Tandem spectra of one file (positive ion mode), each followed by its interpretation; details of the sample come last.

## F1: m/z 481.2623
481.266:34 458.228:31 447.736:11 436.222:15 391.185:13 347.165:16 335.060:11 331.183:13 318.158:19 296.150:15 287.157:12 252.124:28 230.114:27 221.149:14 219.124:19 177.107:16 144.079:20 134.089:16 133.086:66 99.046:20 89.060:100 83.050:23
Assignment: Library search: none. No formula scored well. Fragments with one fitting formula: 89.060 C4H9O2+, 83.050 C5H7O+. Possible markers: 89.060 (polyethylene glycol unit). RT = 193 s

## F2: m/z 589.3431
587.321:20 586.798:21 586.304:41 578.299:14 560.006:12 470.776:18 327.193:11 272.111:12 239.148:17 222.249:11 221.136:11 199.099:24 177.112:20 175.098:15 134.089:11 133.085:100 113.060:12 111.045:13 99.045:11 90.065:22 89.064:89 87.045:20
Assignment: Ion formula probably C26H53O14+. RT = 194 s

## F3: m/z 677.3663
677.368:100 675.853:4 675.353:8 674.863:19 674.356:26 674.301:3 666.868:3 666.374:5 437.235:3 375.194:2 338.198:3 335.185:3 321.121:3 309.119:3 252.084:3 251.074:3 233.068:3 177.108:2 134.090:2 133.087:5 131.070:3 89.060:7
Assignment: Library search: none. No formula scored well. Fragments with one fitting formula: 89.060 C4H9O2+. Possible markers: 89.060 (polyethylene glycol unit). RT = 197 s

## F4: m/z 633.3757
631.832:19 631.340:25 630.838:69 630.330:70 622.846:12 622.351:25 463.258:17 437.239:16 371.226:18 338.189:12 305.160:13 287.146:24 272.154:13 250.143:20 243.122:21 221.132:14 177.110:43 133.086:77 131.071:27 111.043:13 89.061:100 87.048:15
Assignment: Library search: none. No formula scored well. Fragments with one fitting formula: 131.071 C6H11O3+, 89.061 C4H9O2+. Possible markers: 89.061 (polyethylene glycol unit). RT = 197 s

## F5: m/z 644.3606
644.359:75[C28H50N7O10+ (precursor)] 642.186:14 641.884:20 641.339:17 622.359:14 591.301:24 578.329:23[C27H44N7O7+ (CH6O3 lost)] 525.296:19 507.294:22 437.234:32 393.208:35 384.206:12[C13H30N5O8+] 349.179:31 305.156:67 283.139:21 272.171:14[C11H22N5O3+] 261.135:38 177.112:88 173.075:18 133.084:100 89.062:90 81.035:13
Assignment: Ion formula probably C28H50N7O10+. This spectrum alone may not be enough to confirm it. Estimated probability 0.54. RT = 198 s

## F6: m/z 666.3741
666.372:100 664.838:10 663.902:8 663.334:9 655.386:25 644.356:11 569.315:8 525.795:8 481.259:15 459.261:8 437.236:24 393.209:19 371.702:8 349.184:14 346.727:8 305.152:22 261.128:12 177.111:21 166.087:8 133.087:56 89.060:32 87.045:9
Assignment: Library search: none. No formula scored well. Fragments with one fitting formula: 89.060 C4H9O2+, 87.045 C4H7O2+. Possible markers: 89.060 (polyethylene glycol unit). RT = 199 s

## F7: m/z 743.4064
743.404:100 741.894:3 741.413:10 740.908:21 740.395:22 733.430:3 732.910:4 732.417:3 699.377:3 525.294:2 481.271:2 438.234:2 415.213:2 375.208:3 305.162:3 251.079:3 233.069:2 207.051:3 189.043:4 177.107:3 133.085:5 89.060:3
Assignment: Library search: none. No formula scored well. Fragments with one fitting formula: 89.060 C4H9O2+. Possible markers: 89.060 (polyethylene glycol unit). RT = 203 s

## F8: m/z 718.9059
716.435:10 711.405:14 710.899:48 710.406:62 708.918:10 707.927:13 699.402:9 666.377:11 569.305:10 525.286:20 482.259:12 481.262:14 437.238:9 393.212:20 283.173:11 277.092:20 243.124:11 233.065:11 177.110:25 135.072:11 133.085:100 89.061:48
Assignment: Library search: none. No formula scored well. Fragments with one fitting formula: 89.061 C4H9O2+. Possible markers: 89.061 (polyethylene glycol unit). RT = 204 s

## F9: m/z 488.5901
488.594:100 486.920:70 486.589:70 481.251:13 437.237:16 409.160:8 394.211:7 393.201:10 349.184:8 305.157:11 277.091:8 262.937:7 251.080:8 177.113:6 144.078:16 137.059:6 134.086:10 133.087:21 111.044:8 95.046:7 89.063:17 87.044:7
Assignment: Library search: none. No formula scored well. Fragments with one fitting formula: 87.044 C4H7O2+. RT = 205 s

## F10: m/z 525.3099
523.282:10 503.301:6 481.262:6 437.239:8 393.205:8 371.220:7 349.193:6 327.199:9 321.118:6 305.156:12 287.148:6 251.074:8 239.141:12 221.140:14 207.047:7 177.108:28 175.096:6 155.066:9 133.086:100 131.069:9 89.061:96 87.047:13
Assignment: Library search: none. No formula scored well. RT = 208 s

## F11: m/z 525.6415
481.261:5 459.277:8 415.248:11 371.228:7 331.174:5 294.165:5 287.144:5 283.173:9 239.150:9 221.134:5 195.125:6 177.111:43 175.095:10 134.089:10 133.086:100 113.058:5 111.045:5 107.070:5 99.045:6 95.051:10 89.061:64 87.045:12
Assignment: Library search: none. No formula scored well. Fragments with one fitting formula: 107.070 C4H11O3+, 99.045 C5H7O2+. RT = 210 s

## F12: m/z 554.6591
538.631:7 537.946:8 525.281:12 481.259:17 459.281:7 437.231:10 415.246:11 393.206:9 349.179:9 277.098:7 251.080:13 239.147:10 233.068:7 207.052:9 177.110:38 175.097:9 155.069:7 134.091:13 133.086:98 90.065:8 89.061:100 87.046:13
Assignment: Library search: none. No formula scored well. RT = 212 s

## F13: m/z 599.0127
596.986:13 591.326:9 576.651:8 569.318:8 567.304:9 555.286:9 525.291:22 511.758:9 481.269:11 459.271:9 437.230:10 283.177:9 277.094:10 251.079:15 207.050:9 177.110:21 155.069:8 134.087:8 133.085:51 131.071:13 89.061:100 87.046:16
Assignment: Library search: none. No formula scored well. Fragments with one fitting formula: 131.071 C6H11O3+. RT = 216 s

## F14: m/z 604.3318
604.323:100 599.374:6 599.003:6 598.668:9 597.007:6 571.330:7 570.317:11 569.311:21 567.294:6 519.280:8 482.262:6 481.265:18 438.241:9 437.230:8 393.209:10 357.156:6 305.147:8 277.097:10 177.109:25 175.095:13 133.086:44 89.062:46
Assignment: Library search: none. No formula scored well. RT = 216 s

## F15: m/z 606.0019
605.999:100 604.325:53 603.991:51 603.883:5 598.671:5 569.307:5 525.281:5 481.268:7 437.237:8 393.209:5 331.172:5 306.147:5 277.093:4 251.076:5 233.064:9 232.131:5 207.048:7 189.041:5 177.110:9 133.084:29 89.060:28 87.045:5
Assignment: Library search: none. No formula scored well. Fragments with one fitting formula: 89.060 C4H9O2+, 87.045 C4H7O2+. Possible markers: 89.060 (polyethylene glycol unit). RT = 217 s

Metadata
Species: Homo sapiens
Acquired on: impact
Sample: material: feces; time: day 6; method: C18 reverse phase, ESI positive, Maxis Impact HD; clinical group: healthy; extract: ethanol-water (9:1)
Title: Malawi Legume Study
Tags: Stool, metabolomics
